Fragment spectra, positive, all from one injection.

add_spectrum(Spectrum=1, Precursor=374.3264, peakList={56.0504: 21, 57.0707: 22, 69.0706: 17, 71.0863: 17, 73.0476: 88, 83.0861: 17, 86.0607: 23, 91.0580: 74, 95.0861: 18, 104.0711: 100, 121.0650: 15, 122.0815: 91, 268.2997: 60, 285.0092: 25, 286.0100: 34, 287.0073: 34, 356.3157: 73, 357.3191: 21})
Low-mass fragments fit 122.0815 C4H12NO3+, 104.0711 C4H10NO2+, 95.0861 C7H11+, 86.0607 C4H8NO+, 83.0861 C6H11+, 71.0863 C5H11+, 69.0706 C5H9+, 57.0707 C4H9+, 56.0504 C3H6N+. Observed at 38.4 min.

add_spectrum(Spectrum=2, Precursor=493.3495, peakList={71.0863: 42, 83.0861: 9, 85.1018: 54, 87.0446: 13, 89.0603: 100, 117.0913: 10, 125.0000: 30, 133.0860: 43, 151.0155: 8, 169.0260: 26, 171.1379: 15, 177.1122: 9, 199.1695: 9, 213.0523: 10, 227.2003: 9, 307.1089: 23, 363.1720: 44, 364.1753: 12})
Low-mass fragments fit 117.0913 C6H13O2+, 89.0603 C4H9O2+, 87.0446 C4H7O2+, 85.1018 C6H13+, 83.0861 C6H11+, 71.0863 C5H11+. Observed at 38.4 min.

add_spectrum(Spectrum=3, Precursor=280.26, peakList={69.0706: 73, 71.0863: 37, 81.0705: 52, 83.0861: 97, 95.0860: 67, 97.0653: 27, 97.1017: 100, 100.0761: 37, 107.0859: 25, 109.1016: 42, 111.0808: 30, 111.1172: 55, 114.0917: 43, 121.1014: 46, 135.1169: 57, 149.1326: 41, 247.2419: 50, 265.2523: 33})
Low-mass fragments fit 71.0863 C5H11+, 69.0706 C5H9+. Observed at 38.4 min.

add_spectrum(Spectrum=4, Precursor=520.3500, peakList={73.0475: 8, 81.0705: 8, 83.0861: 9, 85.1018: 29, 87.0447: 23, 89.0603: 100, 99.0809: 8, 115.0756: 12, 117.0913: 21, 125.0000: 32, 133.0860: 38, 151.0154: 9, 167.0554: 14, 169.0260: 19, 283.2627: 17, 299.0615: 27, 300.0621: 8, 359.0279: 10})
Low-mass fragments fit 117.0913 C6H13O2+, 115.0756 C6H11O2+, 99.0809 C6H11O+, 89.0603 C4H9O2+, 87.0447 C4H7O2+, 85.1018 C6H13+, 83.0861 C6H11+, 81.0705 C6H9+. Observed at 38.4 min.

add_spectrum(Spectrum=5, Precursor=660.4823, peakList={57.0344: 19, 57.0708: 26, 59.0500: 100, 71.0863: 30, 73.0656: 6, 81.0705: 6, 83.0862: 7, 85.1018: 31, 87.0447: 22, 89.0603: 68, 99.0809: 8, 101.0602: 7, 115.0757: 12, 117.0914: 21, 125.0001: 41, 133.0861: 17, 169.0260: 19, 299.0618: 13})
Low-mass fragments fit 117.0914 C6H13O2+, 115.0757 C6H11O2+, 101.0602 C5H9O2+, 99.0809 C6H11O+, 89.0603 C4H9O2+, 87.0447 C4H7O2+, 85.1018 C6H13+, 83.0862 C6H11+, 81.0705 C6H9+, 73.0656 C4H9O+, 71.0863 C5H11+, 59.0500 C3H7O+, 57.0708 C4H9+, 57.0344 C3H5O+. Observed at 38.4 min.

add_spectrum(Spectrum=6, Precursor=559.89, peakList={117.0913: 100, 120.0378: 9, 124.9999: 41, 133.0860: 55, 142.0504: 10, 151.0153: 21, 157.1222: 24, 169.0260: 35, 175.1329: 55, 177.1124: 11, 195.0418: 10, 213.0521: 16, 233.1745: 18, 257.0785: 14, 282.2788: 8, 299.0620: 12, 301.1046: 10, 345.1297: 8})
Low-mass fragments fit 142.0504 C6H8NO3+, 117.0913 C6H13O2+. Observed at 38.4 min.

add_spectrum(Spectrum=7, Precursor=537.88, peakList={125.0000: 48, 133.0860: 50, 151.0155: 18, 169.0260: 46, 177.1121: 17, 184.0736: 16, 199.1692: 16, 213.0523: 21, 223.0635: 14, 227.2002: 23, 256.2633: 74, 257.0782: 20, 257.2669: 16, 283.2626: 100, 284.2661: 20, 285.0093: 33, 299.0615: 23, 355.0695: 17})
No confident match or formula. Observed at 38.4 min.

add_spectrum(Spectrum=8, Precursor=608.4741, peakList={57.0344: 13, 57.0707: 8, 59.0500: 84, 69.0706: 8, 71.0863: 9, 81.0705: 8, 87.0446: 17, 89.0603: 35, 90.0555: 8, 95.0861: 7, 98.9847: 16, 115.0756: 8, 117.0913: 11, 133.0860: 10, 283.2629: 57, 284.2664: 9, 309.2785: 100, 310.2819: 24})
Low-mass fragments fit 117.0913 C6H13O2+, 115.0756 C6H11O2+, 95.0861 C7H11+, 90.0555 C3H8NO2+, 89.0603 C4H9O2+, 87.0446 C4H7O2+, 81.0705 C6H9+, 71.0863 C5H11+, 69.0706 C5H9+, 59.0500 C3H7O+, 57.0707 C4H9+, 57.0344 C3H5O+. Observed at 38.4 min.

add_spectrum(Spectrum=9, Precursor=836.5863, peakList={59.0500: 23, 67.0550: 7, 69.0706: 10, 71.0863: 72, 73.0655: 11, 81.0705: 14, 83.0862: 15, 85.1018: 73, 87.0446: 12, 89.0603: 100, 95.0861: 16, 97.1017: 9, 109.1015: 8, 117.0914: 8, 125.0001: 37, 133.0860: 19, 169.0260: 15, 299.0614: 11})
Low-mass fragments fit 117.0914 C6H13O2+, 109.1015 C8H13+, 97.1017 C7H13+, 95.0861 C7H11+, 89.0603 C4H9O2+, 87.0446 C4H7O2+, 85.1018 C6H13+, 83.0862 C6H11+, 81.0705 C6H9+, 73.0655 C4H9O+, 71.0863 C5H11+, 69.0706 C5H9+, 67.0550 C5H7+, 59.0500 C3H7O+. Observed at 38.4 min.

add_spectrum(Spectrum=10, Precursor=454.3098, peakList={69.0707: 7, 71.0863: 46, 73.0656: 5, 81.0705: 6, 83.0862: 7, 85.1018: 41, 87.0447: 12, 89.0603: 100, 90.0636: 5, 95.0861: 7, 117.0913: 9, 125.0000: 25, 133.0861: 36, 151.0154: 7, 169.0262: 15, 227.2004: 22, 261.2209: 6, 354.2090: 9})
Low-mass fragments fit 117.0913 C6H13O2+, 95.0861 C7H11+, 89.0603 C4H9O2+, 87.0447 C4H7O2+, 85.1018 C6H13+, 83.0862 C6H11+, 81.0705 C6H9+, 71.0863 C5H11+, 69.0707 C5H9+. Observed at 38.4 min.

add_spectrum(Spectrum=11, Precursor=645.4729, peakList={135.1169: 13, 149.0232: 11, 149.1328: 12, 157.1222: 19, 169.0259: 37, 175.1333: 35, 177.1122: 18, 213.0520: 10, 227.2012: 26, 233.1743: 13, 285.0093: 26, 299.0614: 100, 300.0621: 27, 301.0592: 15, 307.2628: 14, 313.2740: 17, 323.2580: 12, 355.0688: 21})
Low-mass fragments fit 149.1328 C11H17+, 135.1169 C10H15+. Observed at 38.4 min.

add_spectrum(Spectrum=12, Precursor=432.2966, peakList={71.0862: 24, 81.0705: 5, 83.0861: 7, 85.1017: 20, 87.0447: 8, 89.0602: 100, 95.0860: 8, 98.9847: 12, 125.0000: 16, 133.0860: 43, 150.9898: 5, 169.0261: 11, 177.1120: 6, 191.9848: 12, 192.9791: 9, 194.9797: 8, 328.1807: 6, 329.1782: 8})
Low-mass fragments fit 95.0860 C7H11+, 89.0602 C4H9O2+, 87.0447 C4H7O2+, 85.1017 C6H13+, 83.0861 C6H11+, 81.0705 C6H9+, 71.0862 C5H11+. Observed at 38.4 min.

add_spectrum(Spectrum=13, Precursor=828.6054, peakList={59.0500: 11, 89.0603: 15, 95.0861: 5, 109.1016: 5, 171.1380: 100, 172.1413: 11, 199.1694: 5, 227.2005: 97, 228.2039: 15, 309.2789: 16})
Low-mass fragments fit 95.0861 C7H11+, 89.0603 C4H9O2+, 59.0500 C3H7O+. Observed at 38.4 min.

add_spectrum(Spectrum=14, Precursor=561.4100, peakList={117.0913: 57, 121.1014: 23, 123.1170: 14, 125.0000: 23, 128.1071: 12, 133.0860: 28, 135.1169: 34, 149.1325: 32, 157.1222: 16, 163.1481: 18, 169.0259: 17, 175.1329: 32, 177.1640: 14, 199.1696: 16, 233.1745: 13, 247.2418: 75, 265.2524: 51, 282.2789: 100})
Low-mass fragments fit 163.1481 C12H19+, 149.1325 C11H17+, 135.1169 C10H15+, 123.1170 C9H15+, 121.1014 C9H13+, 117.0913 C6H13O2+. Observed at 38.4 min.

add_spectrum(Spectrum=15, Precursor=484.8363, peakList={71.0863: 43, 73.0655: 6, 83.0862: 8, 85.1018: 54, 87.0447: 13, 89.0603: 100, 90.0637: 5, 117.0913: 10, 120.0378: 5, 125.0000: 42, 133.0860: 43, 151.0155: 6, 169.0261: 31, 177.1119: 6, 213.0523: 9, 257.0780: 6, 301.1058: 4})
Low-mass fragments fit 117.0913 C6H13O2+, 89.0603 C4H9O2+, 87.0447 C4H7O2+, 85.1018 C6H13+, 83.0862 C6H11+, 73.0655 C4H9O+, 71.0863 C5H11+. Observed at 38.4 min.

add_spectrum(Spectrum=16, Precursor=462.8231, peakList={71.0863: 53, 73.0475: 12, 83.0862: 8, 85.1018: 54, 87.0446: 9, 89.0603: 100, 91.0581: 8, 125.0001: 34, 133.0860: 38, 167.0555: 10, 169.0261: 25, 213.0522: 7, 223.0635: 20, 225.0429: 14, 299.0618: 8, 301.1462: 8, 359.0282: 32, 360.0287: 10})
Low-mass fragments fit 89.0603 C4H9O2+, 87.0446 C4H7O2+, 85.1018 C6H13+, 83.0862 C6H11+, 71.0863 C5H11+. Observed at 38.4 min.

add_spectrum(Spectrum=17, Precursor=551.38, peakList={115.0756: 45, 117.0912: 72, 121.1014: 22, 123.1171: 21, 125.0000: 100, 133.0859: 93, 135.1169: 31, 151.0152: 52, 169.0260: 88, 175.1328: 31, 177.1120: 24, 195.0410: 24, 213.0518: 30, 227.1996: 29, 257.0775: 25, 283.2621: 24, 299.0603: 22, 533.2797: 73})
Low-mass fragments fit 135.1169 C10H15+, 123.1171 C9H15+, 121.1014 C9H13+, 115.0756 C6H11O2+. Observed at 38.4 min.

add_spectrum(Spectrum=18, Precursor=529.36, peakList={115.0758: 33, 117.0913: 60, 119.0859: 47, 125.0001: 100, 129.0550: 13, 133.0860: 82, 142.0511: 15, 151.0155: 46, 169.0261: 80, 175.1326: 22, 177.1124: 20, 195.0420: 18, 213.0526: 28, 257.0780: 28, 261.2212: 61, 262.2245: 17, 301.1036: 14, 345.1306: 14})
Low-mass fragments fit 142.0511 C6H8NO3+, 129.0550 C6H9O3+, 119.0859 C9H11+, 117.0913 C6H13O2+, 115.0758 C6H11O2+. Observed at 38.4 min.

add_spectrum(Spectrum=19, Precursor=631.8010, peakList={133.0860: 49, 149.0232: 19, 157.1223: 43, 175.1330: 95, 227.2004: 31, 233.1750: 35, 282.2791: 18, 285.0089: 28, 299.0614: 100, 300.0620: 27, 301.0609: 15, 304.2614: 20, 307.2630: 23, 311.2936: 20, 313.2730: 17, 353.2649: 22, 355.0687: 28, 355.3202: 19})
No annotation. Observed at 38.4 min.

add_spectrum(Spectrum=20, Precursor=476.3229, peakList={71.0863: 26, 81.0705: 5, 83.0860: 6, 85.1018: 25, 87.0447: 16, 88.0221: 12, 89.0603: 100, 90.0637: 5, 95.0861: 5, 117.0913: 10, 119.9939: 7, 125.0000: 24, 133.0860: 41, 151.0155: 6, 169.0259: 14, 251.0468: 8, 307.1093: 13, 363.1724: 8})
Low-mass fragments fit 117.0913 C6H13O2+, 89.0603 C4H9O2+, 87.0447 C4H7O2+, 85.1018 C6H13+, 83.0860 C6H11+, 81.0705 C6H9+, 71.0863 C5H11+. Observed at 38.4 min.

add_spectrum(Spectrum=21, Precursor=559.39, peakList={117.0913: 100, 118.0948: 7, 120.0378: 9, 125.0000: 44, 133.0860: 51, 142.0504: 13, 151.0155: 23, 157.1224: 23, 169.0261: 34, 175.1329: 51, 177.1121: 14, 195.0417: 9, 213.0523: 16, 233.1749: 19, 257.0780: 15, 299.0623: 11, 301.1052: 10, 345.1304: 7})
Low-mass fragments fit 142.0504 C6H8NO3+, 117.0913 C6H13O2+. Observed at 38.4 min.

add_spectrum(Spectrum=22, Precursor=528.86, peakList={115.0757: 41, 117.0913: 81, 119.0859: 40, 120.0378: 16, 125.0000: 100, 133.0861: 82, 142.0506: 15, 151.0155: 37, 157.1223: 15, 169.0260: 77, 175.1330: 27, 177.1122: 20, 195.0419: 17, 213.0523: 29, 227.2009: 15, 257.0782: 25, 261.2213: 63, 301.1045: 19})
Low-mass fragments fit 142.0506 C6H8NO3+, 119.0859 C9H11+, 117.0913 C6H13O2+, 115.0757 C6H11O2+. Observed at 38.5 min.

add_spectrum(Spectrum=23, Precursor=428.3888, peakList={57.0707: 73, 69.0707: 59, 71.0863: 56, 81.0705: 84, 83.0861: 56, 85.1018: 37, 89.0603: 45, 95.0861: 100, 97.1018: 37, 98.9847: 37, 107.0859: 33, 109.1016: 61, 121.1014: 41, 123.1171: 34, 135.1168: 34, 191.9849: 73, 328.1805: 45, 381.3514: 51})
Low-mass fragments fit 135.1168 C10H15+, 123.1171 C9H15+, 121.1014 C9H13+, 109.1016 C8H13+, 107.0859 C8H11+, 97.1018 C7H13+, 95.0861 C7H11+, 89.0603 C4H9O2+, 85.1018 C6H13+, 83.0861 C6H11+, 81.0705 C6H9+, 71.0863 C5H11+, 69.0707 C5H9+, 57.0707 C4H9+. Observed at 38.5 min.

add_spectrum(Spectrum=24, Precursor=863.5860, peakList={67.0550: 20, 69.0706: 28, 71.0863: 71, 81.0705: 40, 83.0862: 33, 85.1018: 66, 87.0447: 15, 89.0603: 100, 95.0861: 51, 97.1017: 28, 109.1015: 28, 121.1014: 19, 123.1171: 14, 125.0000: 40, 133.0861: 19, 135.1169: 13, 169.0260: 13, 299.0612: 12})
Low-mass fragments fit 135.1169 C10H15+, 123.1171 C9H15+, 121.1014 C9H13+, 109.1015 C8H13+, 97.1017 C7H13+, 95.0861 C7H11+, 89.0603 C4H9O2+, 87.0447 C4H7O2+, 85.1018 C6H13+, 83.0862 C6H11+, 81.0705 C6H9+, 71.0863 C5H11+, 69.0706 C5H9+, 67.0550 C5H7+. Observed at 38.5 min.

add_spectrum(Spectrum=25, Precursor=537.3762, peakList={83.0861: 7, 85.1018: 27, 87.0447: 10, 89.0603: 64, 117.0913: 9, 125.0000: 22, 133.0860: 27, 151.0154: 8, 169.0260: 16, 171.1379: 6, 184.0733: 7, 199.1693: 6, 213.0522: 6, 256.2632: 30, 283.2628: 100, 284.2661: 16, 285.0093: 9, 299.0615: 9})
Low-mass fragments fit 117.0913 C6H13O2+, 89.0603 C4H9O2+, 87.0447 C4H7O2+, 85.1018 C6H13+, 83.0861 C6H11+. Observed at 38.5 min.

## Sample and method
Sample origin: Theonella swinhoei
Instrument: Q Exactive
Preparation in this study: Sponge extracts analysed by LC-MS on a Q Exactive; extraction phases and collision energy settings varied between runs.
Study: Theonella swinhoei (white chemotype)
